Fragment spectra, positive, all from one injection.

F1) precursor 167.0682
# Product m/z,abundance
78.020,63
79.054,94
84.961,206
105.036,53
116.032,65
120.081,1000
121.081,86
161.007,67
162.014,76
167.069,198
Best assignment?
Likely inorganic or metal-containing ion. This scan alone may not settle the call. Retention time: 0.6 min.

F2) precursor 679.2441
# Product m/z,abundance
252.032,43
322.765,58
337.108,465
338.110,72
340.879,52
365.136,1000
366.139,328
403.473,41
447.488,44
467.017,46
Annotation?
Ion formula probably C35H35N8O5S+. This scan alone may not settle the call. Retention time: 0.6 min.
Possible structures for C35H34N8O5S [M+H]+ (probability): [C-]#[N+]C(=Cc1cc2c(s1)-c1ccc(N(C)CCOC(=O)NCc3ccc(COc4nc(N)nc5nc[nH]c45)cc3)cc1C2(C)C)C(=O)OC, p=0.19; COC(=O)C(C#N)=Cc1cc2c(s1)-c1ccc(N(C)CCOC(=O)NCc3ccc(COc4nc(N)nc5nc[nH]c45)cc3)cc1C2(C)C, p=0.08; other, p=0.73
Fragment ions: 252.032 = C11H10NO4S+

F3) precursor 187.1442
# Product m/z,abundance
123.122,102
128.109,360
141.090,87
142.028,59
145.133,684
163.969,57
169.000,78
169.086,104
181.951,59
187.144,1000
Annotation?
[M+H]+ of C9H18N2O2; a weak lead is N-(5-acetamidopentyl)acetamide, CC(=O)NCCCCCNC(C)=O or something close to it. Likely class: Carboxylic acids and derivatives. Retention time: 0.7 min.
Possible structures for C9H18N2O2 [M+H]+ (probability): N-(5-acetamidopentyl)acetamide, CC(=O)NCCCCCNC(C)=O, p=0.43; 6-acetamido-N-methylhexanamide, CNC(=O)CCCCCNC(C)=O, p=0.04; other, p=0.53
Fragment ions: 141.090 = C8H13O2+; 145.133 = C7H17N2O+; 187.144 = C9H19N2O2+ precursor

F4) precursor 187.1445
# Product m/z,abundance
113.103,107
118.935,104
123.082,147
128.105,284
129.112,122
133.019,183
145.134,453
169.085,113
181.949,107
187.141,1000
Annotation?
Losses from the precursor: C2H2O to 145.134. Small ions: 145.134 C7H17N2O+. No confident formula. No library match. Retention time: 0.8 min.

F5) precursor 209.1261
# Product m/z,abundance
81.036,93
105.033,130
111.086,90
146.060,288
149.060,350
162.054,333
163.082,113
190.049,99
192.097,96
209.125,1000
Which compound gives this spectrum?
Ion formula C9H18N2NaO2+; adduct and structure open. Another ion of the same compound would help confirm this. Retention time: 0.8 min.

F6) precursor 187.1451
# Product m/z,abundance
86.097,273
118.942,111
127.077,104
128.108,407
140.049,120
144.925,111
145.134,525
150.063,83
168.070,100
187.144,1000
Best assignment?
Ion formula C9H19N2O2+; adduct and structure open. This scan alone may not settle the call. Retention time: 0.8 min.

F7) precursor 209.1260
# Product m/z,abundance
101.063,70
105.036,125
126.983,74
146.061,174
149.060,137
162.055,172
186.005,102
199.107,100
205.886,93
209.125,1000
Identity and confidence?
Ion formula C9H18N2NaO2+; adduct and structure open. Another ion of the same compound would help confirm this. Retention time: 0.8 min.

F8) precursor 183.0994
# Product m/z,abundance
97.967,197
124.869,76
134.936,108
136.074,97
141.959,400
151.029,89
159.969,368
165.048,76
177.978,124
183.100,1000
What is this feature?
Likely inorganic or metal-containing ion. This scan alone may not settle the call. Retention time: 0.9 min.

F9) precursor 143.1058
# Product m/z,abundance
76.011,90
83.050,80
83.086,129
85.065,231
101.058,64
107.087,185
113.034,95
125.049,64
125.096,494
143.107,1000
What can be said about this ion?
C8H15O2+; most likely C8H14O2 as [M+H]+. No structure assigned. This scan alone may not settle the call. Retention time: 0.9 min.
Fragment ions: 83.050 = C5H7O+; 83.086 = C6H11+; 85.065 = C5H9O+; 107.087 = C8H11+; 125.096 = C8H13O+; 143.107 = C8H15O2+ precursor

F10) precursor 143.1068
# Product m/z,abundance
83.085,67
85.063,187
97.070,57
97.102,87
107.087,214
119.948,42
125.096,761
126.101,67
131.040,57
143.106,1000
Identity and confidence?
C8H15O2+; most likely C8H14O2 as [M+H]+. No structure assigned. This scan alone may not settle the call. Retention time: 0.9 min.
Fragment ions: 83.085 = C6H11+; 97.102 = C7H13+; 125.096 = C8H13O+; 143.106 = C8H15O2+ precursor

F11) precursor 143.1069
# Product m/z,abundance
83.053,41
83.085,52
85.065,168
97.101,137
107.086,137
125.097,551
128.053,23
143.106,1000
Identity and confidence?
C8H15O2+; most likely C8H14O2 as [M+H]+. No structure assigned. Retention time: 0.9 min.
Fragment ions: 83.085 = C6H11+; 85.065 = C5H9O+; 97.101 = C7H13+; 107.086 = C8H11+; 125.097 = C8H13O+; 143.106 = C8H15O2+ precursor

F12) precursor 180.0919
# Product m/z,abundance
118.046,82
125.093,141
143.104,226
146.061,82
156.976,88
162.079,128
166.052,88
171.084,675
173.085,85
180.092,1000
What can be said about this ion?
No confident formula. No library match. Retention time: 0.9 min.

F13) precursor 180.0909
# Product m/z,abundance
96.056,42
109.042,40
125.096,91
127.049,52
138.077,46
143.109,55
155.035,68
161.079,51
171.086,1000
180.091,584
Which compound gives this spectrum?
No confident formula. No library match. Retention time: 0.9 min.

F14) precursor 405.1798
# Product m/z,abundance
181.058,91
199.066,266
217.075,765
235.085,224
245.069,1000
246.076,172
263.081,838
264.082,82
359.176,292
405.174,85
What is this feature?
Ion formula probably C24H25N2O4+. This scan alone may not settle the call. Retention time: 0.9 min.
Fragment ions: 217.075 = C15H9N2+; 235.085 = C12H13NO4+•; 245.069 = C13H11NO4+•; 246.076 = C13H12NO4+; 263.081 = C16H11N2O2+; 359.176 = C23H23N2O2+

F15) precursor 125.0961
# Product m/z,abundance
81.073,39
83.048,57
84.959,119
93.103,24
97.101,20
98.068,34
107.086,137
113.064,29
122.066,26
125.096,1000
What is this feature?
Ion formula C8H13O+; adduct and structure open. This scan alone may not settle the call. Retention time: 1.0 min.

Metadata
Sample origin: Homo sapiens
Mass spectrometer: maXis
Run details: material: feces
Study: Danone fermentation study
Keywords: fecal, fermentation, fermented foods
Accession: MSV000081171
